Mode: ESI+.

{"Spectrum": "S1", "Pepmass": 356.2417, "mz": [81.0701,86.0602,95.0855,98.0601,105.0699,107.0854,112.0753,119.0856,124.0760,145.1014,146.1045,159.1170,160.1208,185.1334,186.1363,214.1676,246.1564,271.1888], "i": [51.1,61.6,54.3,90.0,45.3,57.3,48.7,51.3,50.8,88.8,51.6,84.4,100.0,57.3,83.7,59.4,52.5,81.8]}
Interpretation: Low-mass fragments fit 159.1170 C12H15+, 145.1014 C11H13+, 124.0760 C7H10NO+, 119.0856 C9H11+, 112.0753 C6H10NO+, 107.0854 C8H11+, 105.0699 C8H9+, 98.0601 C5H8NO+, 95.0855 C7H11+, 86.0602 C4H8NO+, 81.0701 C6H9+. Eluted at 299 s.

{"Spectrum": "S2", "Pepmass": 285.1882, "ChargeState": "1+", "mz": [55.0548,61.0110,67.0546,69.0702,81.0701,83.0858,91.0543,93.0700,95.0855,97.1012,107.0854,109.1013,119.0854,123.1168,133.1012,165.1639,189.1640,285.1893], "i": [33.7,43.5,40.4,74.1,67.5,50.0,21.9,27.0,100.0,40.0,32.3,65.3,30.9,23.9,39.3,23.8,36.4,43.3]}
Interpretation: Low-mass fragments fit 165.1639 C12H21+, 123.1168 C9H15+, 109.1013 C8H13+, 107.0854 C8H11+, 97.1012 C7H13+, 95.0855 C7H11+, 93.0700 C7H9+, 83.0858 C6H11+, 81.0701 C6H9+, 69.0702 C5H9+, 67.0546 C5H7+. Ranked ion formulas (unconfirmed): C16H29O2S+ (95% of fragment height). Eluted at 306 s.

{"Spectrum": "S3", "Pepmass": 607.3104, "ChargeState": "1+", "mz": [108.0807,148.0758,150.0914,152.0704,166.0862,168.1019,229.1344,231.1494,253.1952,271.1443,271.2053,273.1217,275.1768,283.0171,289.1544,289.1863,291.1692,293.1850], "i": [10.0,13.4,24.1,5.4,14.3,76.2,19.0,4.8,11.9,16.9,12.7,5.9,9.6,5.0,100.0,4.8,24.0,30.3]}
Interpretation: Likely formula C33H42N4O7 ([M+H]+, ion C33H43N4O7+). Likely class: Tetrapyrroles and derivatives. Eluted at 289 s.
Candidates for C33H42N4O7 [M+H]+, with the chance of each: 9% CC=C1C(=O)NC(Cc2[nH]c(Cc3[nH]c(C=C4NC(=O)C(C)C4CC)c(C)c3CCC(=O)O)c(CCC(=O)O)c2C)C1=CO; 4% C=CC1=C(C)C(Cc2[nH]c(Cc3[nH]c(CC4NC(=O)C(C)=C4C(C)O)c(C)c3CCC(=O)O)c(CCC(=O)O)c2C)NC1=O (in silico); 3% C=CC1=C(C)C(Cc2[nH]c(Cc3[nH]c(CC4NC(=O)C(C)=C4CCO)c(C)c3CCC(=O)O)c(CCC(=O)O)c2C)NC1=O (in silico); 84% other
Peak formulas, by exact mass: 293.1850: C16H25N2O3+; 289.1863: C12H25N4O4+; 289.1544: C16H21N2O3+; 271.2053: C19H27O+; 271.1443: C16H19N2O2+; 253.1952: C19H25+; 231.1494: C14H19N2O+; 229.1344: C14H17N2O+; 168.1019: C9H14NO2+; 166.0862: C9H12NO2+; 152.0704: C8H10NO2+; 150.0914: C9H12NO+; 148.0758: C9H10NO+; 108.0807: C7H10N+

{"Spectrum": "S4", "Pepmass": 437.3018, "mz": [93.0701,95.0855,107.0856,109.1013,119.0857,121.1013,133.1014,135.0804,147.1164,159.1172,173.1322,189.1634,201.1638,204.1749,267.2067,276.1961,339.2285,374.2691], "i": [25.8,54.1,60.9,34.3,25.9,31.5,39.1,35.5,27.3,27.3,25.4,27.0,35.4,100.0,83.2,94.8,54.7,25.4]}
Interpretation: Low-mass fragments fit 173.1322 C13H17+, 159.1172 C12H15+, 147.1164 C11H15+, 135.0804 C9H11O+, 133.1014 C10H13+, 121.1013 C9H13+, 119.0857 C9H11+, 109.1013 C8H13+, 107.0856 C8H11+, 95.0855 C7H11+, 93.0701 C7H9+. Ranked ion formulas (unconfirmed): C24H41N2O5+ (100% of fragment height). Eluted at 299 s.

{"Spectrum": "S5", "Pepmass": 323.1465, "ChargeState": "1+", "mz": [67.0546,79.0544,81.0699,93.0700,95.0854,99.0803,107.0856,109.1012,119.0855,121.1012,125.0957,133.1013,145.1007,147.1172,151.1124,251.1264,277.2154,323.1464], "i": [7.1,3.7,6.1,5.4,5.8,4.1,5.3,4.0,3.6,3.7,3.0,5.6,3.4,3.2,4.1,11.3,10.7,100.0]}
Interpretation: Best ion formula, uncertain: C15H24NaO6+. A better scan would help confirm this. Eluted at 315 s.
Candidates for C15H24O6 [M+Na]+, with the chance of each: 11% CC1(C)COC(=O)C(C)(C)COC(=O)C(C)(C)COC1=O; 89% other
Peak formulas, by exact mass: 323.1464: C15H24NaO6+ (precursor); 151.1124: C10H15O+; 147.1172: C11H15+; 145.1007: C11H13+; 133.1013: C10H13+; 125.0957: C8H13O+; 121.1012: C9H13+; 119.0855: C9H11+; 109.1012: C8H13+; 107.0856: C8H11+; 99.0803: C6H11O+; 95.0854: C7H11+; 93.0700: C7H9+; 81.0699: C6H9+; 79.0544: C6H7+; 67.0546: C5H7+

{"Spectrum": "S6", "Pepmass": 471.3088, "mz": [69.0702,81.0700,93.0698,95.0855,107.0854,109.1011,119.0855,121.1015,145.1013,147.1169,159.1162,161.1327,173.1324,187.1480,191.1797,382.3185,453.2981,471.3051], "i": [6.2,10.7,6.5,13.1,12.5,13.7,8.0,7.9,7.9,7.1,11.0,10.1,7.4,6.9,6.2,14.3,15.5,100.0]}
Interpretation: Precursor loses H2O to 453.2981. Low-mass fragments fit 173.1324 C13H17+, 161.1327 C12H17+, 147.1169 C11H15+, 145.1013 C11H13+, 121.1015 C9H13+, 119.0855 C9H11+, 109.1011 C8H13+, 107.0854 C8H11+, 95.0855 C7H11+, 93.0698 C7H9+, 81.0700 C6H9+, 69.0702 C5H9+. Eluted at 305 s.

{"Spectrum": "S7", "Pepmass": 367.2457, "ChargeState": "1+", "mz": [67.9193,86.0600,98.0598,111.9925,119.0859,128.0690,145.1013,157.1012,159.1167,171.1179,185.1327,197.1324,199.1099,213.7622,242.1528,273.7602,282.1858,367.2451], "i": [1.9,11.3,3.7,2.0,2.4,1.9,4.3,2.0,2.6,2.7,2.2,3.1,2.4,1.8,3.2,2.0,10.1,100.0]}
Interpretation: Low-mass fragments fit 159.1167 C12H15+, 157.1012 C12H13+, 145.1013 C11H13+, 119.0859 C9H11+, 98.0598 C5H8NO+, 86.0600 C4H8NO+. Eluted at 307 s.

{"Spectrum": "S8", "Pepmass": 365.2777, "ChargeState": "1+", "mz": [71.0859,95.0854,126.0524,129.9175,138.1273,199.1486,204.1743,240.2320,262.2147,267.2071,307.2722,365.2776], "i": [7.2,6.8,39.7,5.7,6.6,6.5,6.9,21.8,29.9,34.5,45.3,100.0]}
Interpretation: Likely Lauramidopropyl betaine, CCCCCCCCCCCC(=O)NCCC[N+](C)(C)CC(=O)[O-] or a close isomer (C19H38N2O3, [M+Na]+). A better scan would help confirm this. Eluted at 298 s.
Candidates for C19H38N2O3 [M+Na]+, with the chance of each: 85% Lauramidopropyl betaine, CCCCCCCCCCCC(=O)NCCC[N+](C)(C)CC(=O)[O-]; 15% other
Peak formulas, by exact mass: 365.2776: C19H38N2NaO3+ (precursor); 307.2722: C17H36N2NaO+ (C2H2O2 lost); 267.2071: C15H27N2O2+ (C4H11NaO lost); 262.2147: C15H29NNaO+; 240.2320: C15H30NO+; 199.1486: C15H19+; 138.1273: C9H16N+; 126.0524: C4H9NNaO2+; 95.0854: C7H11+; 71.0859: C5H11+

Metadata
Source given for the study: environmental samples
Acquired on: Q Exactive
Sample: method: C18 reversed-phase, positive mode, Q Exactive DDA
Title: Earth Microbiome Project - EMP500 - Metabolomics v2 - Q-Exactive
